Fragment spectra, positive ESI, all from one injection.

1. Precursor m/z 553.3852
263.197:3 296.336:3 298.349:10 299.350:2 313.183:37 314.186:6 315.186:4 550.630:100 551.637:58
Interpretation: Ion formula probably C30H58NaO5S+. Some main peaks are unassigned, so the spectrum may be mixed. Elutes at 7.8 min.

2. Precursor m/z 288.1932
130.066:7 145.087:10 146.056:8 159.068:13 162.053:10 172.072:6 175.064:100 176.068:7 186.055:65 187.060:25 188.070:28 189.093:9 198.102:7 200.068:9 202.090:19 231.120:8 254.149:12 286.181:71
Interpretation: Composition C18H26NO2+; not identified further. Elutes at 7.8 min.

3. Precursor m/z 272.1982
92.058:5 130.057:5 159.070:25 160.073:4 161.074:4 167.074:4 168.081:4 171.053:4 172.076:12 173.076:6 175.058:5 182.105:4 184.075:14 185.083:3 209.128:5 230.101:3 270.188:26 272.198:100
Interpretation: Reads as magnesium adduct ion (MgC13H27N3Na+). This scan alone may not settle the call. Estimated probability 0.65. Elutes at 8.4 min.

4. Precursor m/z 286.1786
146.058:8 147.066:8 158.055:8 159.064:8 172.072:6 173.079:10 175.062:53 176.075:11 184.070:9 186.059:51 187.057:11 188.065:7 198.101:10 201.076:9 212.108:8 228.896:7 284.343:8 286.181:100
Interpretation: Ion formula probably C18H24NO2+. Elutes at 8.5 min.

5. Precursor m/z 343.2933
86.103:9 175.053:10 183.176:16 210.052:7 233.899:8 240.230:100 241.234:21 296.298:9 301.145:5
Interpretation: Ion formula probably C19H39N2O3+. This scan alone may not settle the call. Estimated probability 0.74. Elutes at 8.5 min.
Peak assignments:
- 183.176 = C12H23O+
- 240.230 = C15H30NO+

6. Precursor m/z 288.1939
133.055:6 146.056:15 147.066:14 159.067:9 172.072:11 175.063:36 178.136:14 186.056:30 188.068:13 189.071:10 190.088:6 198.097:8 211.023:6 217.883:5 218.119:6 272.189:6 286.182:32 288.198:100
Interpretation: Ion formula probably C18H26NO2+. This scan alone may not settle the call. Elutes at 8.6 min.

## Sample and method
Source: Pseudomonas aeruginosa
Mass spectrometer: microTOF LC
Preparation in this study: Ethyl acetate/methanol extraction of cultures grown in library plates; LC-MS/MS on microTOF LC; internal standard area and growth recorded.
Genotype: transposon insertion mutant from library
Extract: ethyl acetate/methanol
Strain: PA14
Data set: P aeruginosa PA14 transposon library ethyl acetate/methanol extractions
Tags: proteomics
MassIVE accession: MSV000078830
